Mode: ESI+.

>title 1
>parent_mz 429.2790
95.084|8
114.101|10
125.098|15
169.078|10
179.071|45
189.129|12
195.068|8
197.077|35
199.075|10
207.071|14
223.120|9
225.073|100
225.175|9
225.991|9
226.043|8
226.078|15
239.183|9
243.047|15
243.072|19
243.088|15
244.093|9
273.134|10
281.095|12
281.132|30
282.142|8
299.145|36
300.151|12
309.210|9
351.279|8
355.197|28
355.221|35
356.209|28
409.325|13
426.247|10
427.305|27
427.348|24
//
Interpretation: Ion formula probably C23H41O7+. This scan alone may not settle the call. Some main peaks are unassigned, so the spectrum may be mixed. Elutes at 425 s.

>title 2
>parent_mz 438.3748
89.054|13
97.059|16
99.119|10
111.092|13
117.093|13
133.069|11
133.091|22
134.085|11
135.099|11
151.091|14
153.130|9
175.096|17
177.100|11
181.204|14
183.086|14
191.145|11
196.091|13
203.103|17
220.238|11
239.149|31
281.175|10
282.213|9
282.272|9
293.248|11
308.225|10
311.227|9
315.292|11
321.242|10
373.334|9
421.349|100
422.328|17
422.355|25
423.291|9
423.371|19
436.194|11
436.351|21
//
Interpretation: Ion formula probably C23H52NO6+. This scan alone may not settle the call. Elutes at 414 s.

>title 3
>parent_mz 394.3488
85.104|10
145.099|36 <C11H13+>
151.093|8
151.108|10
161.092|8
161.126|12
163.148|11 <C12H19+>
173.125|9
177.114|15
187.141|10
191.179|9 <C14H23+>
195.122|43 <C8H19O5+>
196.126|16
199.131|10 <C11H19O3+>
201.118|7
214.112|9
227.169|6
231.029|8
239.167|9
257.132|6
271.260|9
279.097|11
309.223|7
331.221|7
333.300|8 <C19H41O4+ (C2H7NO lost)>
337.087|20
337.119|8
363.241|7
377.262|17
377.325|100 <C21H45O5+ (NH3 lost)>
378.255|10
378.299|10
378.326|15
392.257|13
392.350|18
394.347|12
//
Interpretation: C21H48NO5+; most likely C21H44O5 as [M+NH4]+. No structure assigned. This scan alone may not settle the call. Estimated probability 0.88. Elutes at 415 s.
Possible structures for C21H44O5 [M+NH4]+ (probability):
- 2-[2-[2-(2-tridecoxyethoxy)ethoxy]ethoxy]ethanol, CCCCCCCCCCCCCOCCOCCOCCOCCO (0.19)
- 2-[2-[2-[2-(11-methyldodecoxy)ethoxy]ethoxy]ethoxy]ethanol, CC(C)CCCCCCCCCCOCCOCCOCCOCCO (0.08)
- CCCCCCCCCC(C)CCOCCOCCOCCOCCO (in silico) (0.03)
- something else (0.70)

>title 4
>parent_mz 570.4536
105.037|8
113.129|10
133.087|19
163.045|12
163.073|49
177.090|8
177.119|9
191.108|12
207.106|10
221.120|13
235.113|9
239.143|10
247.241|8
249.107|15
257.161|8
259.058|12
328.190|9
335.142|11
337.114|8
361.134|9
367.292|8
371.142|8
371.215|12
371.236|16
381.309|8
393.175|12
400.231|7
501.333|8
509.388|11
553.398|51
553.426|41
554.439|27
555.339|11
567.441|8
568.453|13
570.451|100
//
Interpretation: Ion formula probably C29H64NO9+. This scan alone may not settle the call. Elutes at 411 s.

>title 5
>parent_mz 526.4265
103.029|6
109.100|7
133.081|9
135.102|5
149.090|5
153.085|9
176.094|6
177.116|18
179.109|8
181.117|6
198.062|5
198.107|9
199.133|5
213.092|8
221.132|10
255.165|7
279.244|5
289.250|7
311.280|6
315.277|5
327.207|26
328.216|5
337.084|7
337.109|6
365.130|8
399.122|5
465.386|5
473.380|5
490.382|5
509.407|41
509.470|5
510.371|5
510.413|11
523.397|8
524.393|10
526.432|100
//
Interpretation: Ion formula probably C27H60NO8+. This scan alone may not settle the call. Elutes at 412 s.

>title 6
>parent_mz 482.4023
89.057|4
113.131|4
133.083|10
149.053|3
151.097|4 <C6H15O4+>
177.113|12
190.955|3
191.150|3
212.075|5
215.098|3
233.094|4
233.222|3
271.215|3
271.267|8
279.231|4
281.177|4
283.076|4
283.176|33 <C12H27O7+>
284.180|5
295.029|3
297.102|4
297.221|3
315.293|7
325.192|5
429.015|4
459.186|3
461.311|7
465.266|9
465.377|100 <C25H53O7+ (NH3 lost)>
466.330|6
466.379|26
467.285|4
467.360|5
467.400|5
479.315|3
482.407|61 <C25H56NO7+ (precursor)>
//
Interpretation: C25H56NO7+; most likely C25H52O7 as [M+NH4]+. No structure assigned. Class: Organooxygen compounds. This scan alone may not settle the call. Estimated probability 0.84. Elutes at 411 s.
Possible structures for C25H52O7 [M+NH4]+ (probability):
- CCCCCCCCCCCCCOCCOCCOCCOCCOCCOCCO (0.27)
- CC(C)CCCCCCCCCCOCCOCCOCCOCCOCCOCCO (0.12)
- something else (0.61)

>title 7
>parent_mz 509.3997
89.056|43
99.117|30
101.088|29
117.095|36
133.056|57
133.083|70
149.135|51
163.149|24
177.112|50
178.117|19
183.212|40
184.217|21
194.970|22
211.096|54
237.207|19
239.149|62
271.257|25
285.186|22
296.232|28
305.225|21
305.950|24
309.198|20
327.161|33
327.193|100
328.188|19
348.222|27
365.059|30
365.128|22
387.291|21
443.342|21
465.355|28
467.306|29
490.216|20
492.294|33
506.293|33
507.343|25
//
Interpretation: Ion formula probably C27H57O8+. This scan alone may not settle the call. Some main peaks are unassigned, so the spectrum may be mixed. Elutes at 412 s.

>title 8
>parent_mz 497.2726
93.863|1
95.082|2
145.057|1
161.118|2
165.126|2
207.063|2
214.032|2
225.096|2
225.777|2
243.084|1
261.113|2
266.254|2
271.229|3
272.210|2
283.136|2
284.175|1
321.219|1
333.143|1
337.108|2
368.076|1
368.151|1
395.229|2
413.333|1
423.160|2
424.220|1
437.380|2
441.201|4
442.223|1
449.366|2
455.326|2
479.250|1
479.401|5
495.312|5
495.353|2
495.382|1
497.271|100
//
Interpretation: Composition C24H42NaO9+; not identified further. This ion alone may not settle the call. Elutes at 418 s.

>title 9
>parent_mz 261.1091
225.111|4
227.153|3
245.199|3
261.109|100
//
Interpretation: Ion formula probably C13H18NaO4+. Elutes at 414 s.

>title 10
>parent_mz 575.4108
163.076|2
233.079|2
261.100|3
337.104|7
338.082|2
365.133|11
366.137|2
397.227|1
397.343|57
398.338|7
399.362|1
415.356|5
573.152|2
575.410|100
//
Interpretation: Ion formula probably C29H60NaO9+. This ion alone may not settle the call. Estimated probability 0.70. Elutes at 414 s.

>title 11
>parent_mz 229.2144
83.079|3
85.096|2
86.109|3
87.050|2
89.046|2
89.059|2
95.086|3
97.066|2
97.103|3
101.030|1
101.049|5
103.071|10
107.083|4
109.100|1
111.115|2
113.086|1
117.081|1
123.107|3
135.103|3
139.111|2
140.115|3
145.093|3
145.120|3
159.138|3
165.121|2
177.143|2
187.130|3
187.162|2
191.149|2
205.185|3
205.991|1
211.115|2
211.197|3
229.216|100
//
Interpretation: Composition C14H29O2+; not identified further. This scan alone may not settle the call. Elutes at 419 s.

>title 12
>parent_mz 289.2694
89.062|33
97.089|21
107.069|100 <C4H11O3+>
107.935|5
113.123|3
141.164|10 <C10H21+>
183.209|7 <C13H27+>
287.225|13
//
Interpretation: C17H37O3+; most likely C17H36O3 as [M+H]+. No structure assigned. This scan alone may not settle the call. Estimated probability 0.84. Elutes at 415 s.

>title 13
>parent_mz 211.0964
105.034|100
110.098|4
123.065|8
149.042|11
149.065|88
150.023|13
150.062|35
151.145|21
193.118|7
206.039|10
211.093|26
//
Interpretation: Composition C11H15O4+; not identified further. This scan alone may not settle the call. Some main peaks are unassigned, so the spectrum may be mixed. Elutes at 422 s.

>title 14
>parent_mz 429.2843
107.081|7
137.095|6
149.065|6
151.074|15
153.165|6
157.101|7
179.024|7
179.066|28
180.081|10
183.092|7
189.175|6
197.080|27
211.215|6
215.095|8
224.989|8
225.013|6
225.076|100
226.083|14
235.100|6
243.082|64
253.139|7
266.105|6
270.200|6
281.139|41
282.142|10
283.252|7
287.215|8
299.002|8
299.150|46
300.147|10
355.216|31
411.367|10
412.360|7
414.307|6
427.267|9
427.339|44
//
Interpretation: Ion formula probably C23H41O7+. This scan alone may not settle the call. Some main peaks are unassigned, so the spectrum may be mixed. Elutes at 426 s.

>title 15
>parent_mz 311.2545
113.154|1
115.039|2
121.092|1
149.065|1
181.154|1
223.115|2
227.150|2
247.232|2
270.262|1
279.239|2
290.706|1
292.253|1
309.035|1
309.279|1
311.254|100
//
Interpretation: Composition C17H36NaO3+; not identified further. This ion alone may not settle the call. Elutes at 408 s.

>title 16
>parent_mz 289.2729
85.099|14 <C6H13+>
89.045|15
107.072|100 <C4H11O3+>
108.062|17
109.075|3
141.168|11
150.100|10
151.112|4
183.211|9 <C13H27+>
227.227|18
289.273|41 <C17H37O3+ (precursor)>
//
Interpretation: C17H37O3+; most likely C17H36O3 as [M+H]+. No structure assigned. This scan alone may not settle the call. Estimated probability 0.89. Elutes at 408 s.
Possible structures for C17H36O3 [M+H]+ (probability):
- 2-(2-tridecoxyethoxy)ethanol, CCCCCCCCCCCCCOCCOCCO (0.10)
- something else (0.90)

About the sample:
Source given for the study: environmental samples
Instrument: maXis
Treatment: cadaver decomposition
Setting: semi-arid steppe facility
Method: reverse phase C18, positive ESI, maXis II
Material: soil swab near human cadaver
Study: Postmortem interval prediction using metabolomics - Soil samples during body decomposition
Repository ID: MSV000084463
